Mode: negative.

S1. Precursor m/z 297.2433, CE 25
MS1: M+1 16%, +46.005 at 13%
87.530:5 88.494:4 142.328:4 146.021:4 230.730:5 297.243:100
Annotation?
Best ion formula, uncertain: C18H33O3-. This scan alone may not settle the call. Elutes at 1416 s.

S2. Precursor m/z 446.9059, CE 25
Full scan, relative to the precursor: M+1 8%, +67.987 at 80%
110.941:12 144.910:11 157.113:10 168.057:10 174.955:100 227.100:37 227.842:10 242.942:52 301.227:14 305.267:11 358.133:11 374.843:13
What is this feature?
Likely inorganic or metal-containing ion. Confidence 0.80. Elutes at 1426 s.

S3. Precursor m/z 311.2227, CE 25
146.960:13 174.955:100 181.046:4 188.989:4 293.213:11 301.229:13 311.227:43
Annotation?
Best ion formula, uncertain: C18H31O4-. Much of the strong signal is not assigned to this ion. The spectrum may be mixed. Elutes at 1439 s.

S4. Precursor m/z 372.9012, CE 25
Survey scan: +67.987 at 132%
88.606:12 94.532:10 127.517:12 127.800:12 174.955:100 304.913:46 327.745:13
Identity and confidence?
Likely inorganic or metal-containing ion. This scan alone may not settle the call. Confidence 0.78. Elutes at 1432 s.

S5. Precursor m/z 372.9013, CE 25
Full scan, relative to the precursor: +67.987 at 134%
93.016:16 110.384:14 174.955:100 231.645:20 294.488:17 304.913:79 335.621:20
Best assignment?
Likely inorganic or metal-containing ion. This scan alone may not settle the call. Confidence 0.78. Elutes at 1424 s.

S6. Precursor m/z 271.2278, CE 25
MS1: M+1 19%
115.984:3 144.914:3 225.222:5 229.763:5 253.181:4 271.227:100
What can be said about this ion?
Ion formula C16H31O3-; adduct and structure open. Elutes at 1436 s.

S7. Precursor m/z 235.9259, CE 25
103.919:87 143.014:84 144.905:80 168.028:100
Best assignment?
Likely inorganic or metal-containing ion. This scan alone may not settle the call. Confidence 0.78. Elutes at 1432 s.

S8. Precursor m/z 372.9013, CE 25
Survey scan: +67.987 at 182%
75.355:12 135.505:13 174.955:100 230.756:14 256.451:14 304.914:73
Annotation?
Likely inorganic or metal-containing ion. This scan alone may not settle the call. Confidence 0.78. Elutes at 1415 s.

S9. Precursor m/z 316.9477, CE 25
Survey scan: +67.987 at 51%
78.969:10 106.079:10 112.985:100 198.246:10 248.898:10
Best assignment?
Likely inorganic or metal-containing ion. Confidence 0.65. Elutes at 1394 s.

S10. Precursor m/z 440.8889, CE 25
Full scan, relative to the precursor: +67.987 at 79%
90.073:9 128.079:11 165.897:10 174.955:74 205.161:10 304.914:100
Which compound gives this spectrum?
Likely inorganic or metal-containing ion. Confidence 0.65. Elutes at 1435 s.

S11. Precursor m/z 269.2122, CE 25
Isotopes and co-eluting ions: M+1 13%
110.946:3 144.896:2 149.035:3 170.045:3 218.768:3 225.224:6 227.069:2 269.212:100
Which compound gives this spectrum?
Best ion formula, uncertain: C16H29O3-. This scan alone may not settle the call. Elutes at 1393 s.

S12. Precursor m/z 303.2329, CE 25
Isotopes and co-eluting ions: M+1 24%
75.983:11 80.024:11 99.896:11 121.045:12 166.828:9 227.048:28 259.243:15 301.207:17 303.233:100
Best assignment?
Best ion formula, uncertain: C20H31O2-. This scan alone may not settle the call. Elutes at 1420 s.

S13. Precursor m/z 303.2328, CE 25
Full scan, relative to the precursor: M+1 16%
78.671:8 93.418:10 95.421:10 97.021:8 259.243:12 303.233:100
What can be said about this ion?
Best ion formula, uncertain: C20H31O2-. This scan alone may not settle the call. Elutes at 1438 s.

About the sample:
Species: Mus musculus
Acquired on: Thermo Q Exactive Plus Orbitrap
Run details: method: negative mode, reversed phase C18; genotype: wild type; treatment: 24 h fasting, no NAC; material: liver; chromatography: Reversed phase; ACQUITY UPLC CSH C18 (100 x 2.1mm,1.7um)
Title: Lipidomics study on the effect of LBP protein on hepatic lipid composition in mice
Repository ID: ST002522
